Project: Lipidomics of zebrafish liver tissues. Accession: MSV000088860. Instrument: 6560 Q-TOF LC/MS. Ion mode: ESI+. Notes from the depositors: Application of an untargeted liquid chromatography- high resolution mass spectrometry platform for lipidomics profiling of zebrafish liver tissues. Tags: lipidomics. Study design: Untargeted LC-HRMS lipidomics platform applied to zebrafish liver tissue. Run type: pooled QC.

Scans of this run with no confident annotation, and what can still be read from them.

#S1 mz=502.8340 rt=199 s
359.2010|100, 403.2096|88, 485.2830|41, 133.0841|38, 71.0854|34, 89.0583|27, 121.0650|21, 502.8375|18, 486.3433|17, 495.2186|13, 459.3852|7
Fragments with one fitting formula: 121.0650 C8H9O+, 71.0854 C5H11+.

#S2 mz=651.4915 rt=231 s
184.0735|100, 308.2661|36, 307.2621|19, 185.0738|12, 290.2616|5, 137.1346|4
Likely the lipid SM 32:4;O2 (C37H69N2O6P, [M+H-H2O]+).
Peaks: 184.0735 = C5H15NO4P+; 307.2621 = C20H35O2+

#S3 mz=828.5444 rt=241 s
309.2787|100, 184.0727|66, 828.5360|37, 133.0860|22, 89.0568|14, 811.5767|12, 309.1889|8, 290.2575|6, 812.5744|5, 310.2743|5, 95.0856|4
Ion formula probably C44H79NO11P+. This scan alone may not settle the call.
Peaks: 184.0727 = C5H15NO4P+; 309.1889 = C14H29O7+; 309.2787 = C20H37O2+; 310.2743 = C19H36NO2+; 828.5360 = precursor
Possible structures for C44H78NO11P [M+H]+ (probability): CCCCCC=CCC1C(=CC2OC2CCCC(=O)OC(COC(=O)CCCCCCCCCCCCCCC)COP(=O)([O-])OCC[N+](C)(C)C)C(=O)CC1O, p=26%; CCC=CCC(O)C=CC1C2CC(OO2)C1CC=CCCCC(=O)OC(COC(=O)CCCCCCCCCCCCCCC)COP(=O)([O-])OCC[N+](C)(C)C, p=4%; none of these, p=70%
